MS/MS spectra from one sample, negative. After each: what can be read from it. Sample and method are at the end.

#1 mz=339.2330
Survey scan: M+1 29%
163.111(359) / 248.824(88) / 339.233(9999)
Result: [M-H]- of C23H32O2, probably 2,2`-Methylenebis(6-tert-butyl-p-cresol), Cc1cc(Cc2cc(C)cc(C(C)(C)C)c2O)c(O)c(C(C)(C)C)c1. Retention time: 22.3 min. CE 21.5.

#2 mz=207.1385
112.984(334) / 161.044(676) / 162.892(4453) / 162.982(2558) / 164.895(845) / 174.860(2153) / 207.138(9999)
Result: Ion formula probably C13H19O2-. May be an in-source fragment. The spectrum may be mixed. Retention time: 22.3 min. CE 21.5.

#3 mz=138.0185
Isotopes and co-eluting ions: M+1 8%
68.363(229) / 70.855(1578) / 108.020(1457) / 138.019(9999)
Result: Reads as inorganic or metal-containing ion. A better scan would help confirm this. Estimated probability 0.78. Retention time: 22.2 min. CE 21.5.

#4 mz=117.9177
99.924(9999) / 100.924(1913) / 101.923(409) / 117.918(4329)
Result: Reads as inorganic or metal-containing ion. A better scan would help confirm this. Estimated probability 0.78. The spectrum may be mixed. Retention time: 22.1 min. CE 21.5.

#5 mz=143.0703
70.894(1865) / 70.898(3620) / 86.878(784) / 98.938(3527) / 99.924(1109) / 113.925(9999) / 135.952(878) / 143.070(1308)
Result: Reads as inorganic or metal-containing ion. A better scan would help confirm this. Estimated probability 0.78. The spectrum may be mixed. Retention time: 22.0 min. CE 21.5.

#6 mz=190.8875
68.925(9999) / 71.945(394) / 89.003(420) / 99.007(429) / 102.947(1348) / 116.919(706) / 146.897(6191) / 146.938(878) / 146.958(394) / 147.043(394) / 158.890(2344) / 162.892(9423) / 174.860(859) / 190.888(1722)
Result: Reads as inorganic or metal-containing ion. Estimated probability 0.80. The spectrum may be mixed. Retention time: 22.0 min. CE 21.5.

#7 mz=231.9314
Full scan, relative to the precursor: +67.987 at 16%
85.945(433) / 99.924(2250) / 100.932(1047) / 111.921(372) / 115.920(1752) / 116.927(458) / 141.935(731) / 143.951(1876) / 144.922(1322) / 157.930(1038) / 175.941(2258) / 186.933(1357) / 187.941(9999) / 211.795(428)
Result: Reads as inorganic or metal-containing ion. Estimated probability 0.80. Retention time: 22.0 min. CE 21.5.

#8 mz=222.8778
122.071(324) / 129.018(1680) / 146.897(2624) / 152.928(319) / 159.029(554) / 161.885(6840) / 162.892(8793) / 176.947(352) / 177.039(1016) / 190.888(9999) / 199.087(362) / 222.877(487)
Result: Reads as inorganic or metal-containing ion. Estimated probability 0.80. Retention time: 22.0 min. CE 21.5.

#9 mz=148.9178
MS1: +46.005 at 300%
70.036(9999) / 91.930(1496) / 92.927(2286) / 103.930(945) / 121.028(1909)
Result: Reads as inorganic or metal-containing ion. A better scan would help confirm this. Estimated probability 0.78. Retention time: 22.1 min. CE 21.5.

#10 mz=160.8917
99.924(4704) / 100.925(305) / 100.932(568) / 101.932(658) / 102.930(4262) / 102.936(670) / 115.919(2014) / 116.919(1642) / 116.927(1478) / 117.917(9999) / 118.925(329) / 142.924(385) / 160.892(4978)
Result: Reads as inorganic or metal-containing ion. Estimated probability 0.80. The spectrum may be mixed. Retention time: 22.2 min. CE 21.5.

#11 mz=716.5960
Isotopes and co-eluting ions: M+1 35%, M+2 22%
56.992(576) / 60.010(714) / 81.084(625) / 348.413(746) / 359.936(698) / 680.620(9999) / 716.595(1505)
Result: Likely the lipid Cer 42:1;O4 (C42H83NO5, [M+Cl]-). This ion alone may not settle the call. Estimated probability 0.84. Retention time: 22.0 min. CE 21.5.
Fragment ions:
- 60.010 CH2NO2-
- 680.620 C42H82NO5- (HCl lost)
- 716.595 precursor

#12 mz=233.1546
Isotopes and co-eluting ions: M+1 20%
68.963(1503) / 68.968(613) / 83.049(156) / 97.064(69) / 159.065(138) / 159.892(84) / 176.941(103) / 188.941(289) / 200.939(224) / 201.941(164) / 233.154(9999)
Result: Ion formula probably C15H21O2-. This ion alone may not settle the call. Retention time: 22.3 min. CE 21.5.

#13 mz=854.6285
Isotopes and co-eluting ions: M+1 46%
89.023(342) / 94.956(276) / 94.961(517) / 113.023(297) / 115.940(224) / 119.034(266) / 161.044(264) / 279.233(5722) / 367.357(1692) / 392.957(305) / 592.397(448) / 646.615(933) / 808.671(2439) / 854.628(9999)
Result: Ion formula probably C48H89NO9P-. Estimated probability 0.66. Retention time: 22.1 min. CE 21.5.
Fragment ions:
- 279.233 C18H31O2-
- 592.397 C30H59NO8P-
- 646.615 C42H80NO3-
- 854.628 precursor

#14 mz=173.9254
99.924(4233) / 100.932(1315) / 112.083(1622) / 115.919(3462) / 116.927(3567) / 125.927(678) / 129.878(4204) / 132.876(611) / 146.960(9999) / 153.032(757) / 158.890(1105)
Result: Reads as inorganic or metal-containing ion. Estimated probability 0.80. Retention time: 22.0 min. CE 21.5.

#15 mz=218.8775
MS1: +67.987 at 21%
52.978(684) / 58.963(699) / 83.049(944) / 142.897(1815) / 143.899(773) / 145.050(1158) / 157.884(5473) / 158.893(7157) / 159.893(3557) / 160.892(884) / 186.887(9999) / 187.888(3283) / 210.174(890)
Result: Reads as inorganic or metal-containing ion. Estimated probability 0.80. Retention time: 22.3 min. CE 21.5.

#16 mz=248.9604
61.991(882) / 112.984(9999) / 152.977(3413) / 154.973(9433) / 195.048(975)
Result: Reads as inorganic or metal-containing ion. Estimated probability 0.80. Retention time: 22.3 min. CE 21.5.

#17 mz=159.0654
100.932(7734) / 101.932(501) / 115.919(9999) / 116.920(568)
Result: Reads as inorganic or metal-containing ion. Estimated probability 0.80. The spectrum may be mixed. Retention time: 22.3 min. CE 21.5.

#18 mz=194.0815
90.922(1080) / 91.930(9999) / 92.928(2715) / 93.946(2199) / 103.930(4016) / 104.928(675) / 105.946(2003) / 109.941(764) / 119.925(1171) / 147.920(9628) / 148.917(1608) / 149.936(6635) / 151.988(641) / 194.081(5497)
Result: Reads as inorganic or metal-containing ion. Estimated probability 0.80. The spectrum may be mixed. Retention time: 22.1 min. CE 21.5.

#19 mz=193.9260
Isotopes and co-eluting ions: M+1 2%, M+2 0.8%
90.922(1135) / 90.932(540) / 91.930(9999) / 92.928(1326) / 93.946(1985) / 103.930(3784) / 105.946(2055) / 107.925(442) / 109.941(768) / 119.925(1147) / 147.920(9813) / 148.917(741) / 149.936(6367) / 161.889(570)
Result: Reads as inorganic or metal-containing ion. Estimated probability 0.80. Retention time: 22.3 min. CE 21.5.

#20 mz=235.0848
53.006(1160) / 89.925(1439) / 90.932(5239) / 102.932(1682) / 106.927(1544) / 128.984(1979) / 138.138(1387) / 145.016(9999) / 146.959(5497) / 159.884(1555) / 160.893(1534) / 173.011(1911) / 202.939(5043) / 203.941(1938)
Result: Reads as inorganic or metal-containing ion. A better scan would help confirm this. Estimated probability 0.78. Retention time: 22.0 min. CE 21.5.

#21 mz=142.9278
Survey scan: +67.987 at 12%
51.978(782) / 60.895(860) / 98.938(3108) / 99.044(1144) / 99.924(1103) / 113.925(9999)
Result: Reads as inorganic or metal-containing ion. Estimated probability 0.80. Retention time: 22.0 min. CE 21.5.

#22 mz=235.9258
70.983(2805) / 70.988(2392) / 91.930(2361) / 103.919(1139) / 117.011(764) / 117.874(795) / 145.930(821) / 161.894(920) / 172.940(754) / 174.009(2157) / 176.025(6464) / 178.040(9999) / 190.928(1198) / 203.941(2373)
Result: Reads as inorganic or metal-containing ion. A better scan would help confirm this. Estimated probability 0.78. The spectrum may be mixed. Retention time: 22.2 min. CE 21.5.

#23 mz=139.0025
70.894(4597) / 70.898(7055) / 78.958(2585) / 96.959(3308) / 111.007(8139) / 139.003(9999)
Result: Reads as inorganic or metal-containing ion. Estimated probability 0.80. Retention time: 22.0 min. CE 21.5.

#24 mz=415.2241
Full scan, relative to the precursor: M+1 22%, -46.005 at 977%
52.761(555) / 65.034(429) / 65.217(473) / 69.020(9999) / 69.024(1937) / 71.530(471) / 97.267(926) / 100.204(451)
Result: Ion formula probably C23H31N2O5-. Retention time: 22.2 min. CE 21.5.

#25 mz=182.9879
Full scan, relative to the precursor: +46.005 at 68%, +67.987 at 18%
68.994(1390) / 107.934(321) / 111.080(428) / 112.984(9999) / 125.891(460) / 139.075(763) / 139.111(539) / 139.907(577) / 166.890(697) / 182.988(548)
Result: Reads as inorganic or metal-containing ion. Estimated probability 0.80. Retention time: 22.0 min. CE 21.5.

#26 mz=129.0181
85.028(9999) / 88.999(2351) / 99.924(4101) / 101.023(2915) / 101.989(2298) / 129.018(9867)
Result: Reads as inorganic or metal-containing ion. A better scan would help confirm this. Estimated probability 0.78. The spectrum may be mixed. Retention time: 22.1 min. CE 21.5.

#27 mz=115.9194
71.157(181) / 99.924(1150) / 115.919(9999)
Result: Reads as inorganic or metal-containing ion. A better scan would help confirm this. Estimated probability 0.78. Retention time: 22.2 min. CE 21.5.

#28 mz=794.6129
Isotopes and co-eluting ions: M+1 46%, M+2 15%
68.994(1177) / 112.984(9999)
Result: Ion formula probably C44H85NNaO9-. This ion alone may not settle the call. Retention time: 21.9 min. CE 21.5.

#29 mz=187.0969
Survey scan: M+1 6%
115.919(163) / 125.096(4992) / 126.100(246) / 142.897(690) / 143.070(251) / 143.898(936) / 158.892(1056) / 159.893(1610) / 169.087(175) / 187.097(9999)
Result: Reads as inorganic or metal-containing ion. A better scan would help confirm this. Estimated probability 0.78. Retention time: 22.3 min. CE 21.5.

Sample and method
Sample origin: Solanum lycopersicum
Mass spectrometer: Thermo Q Exactive Plus Orbitrap
Run details: treatment: control (no waterlogging); material: roots; method: C30 reversed phase, negative mode; extract: isopropanol/chloroform/methanol lipid extraction; strain: Moneymaker; chromatography: Reversed phase; Thermo Accucore C30 (150 x 2.1mm,2.6um)
Title: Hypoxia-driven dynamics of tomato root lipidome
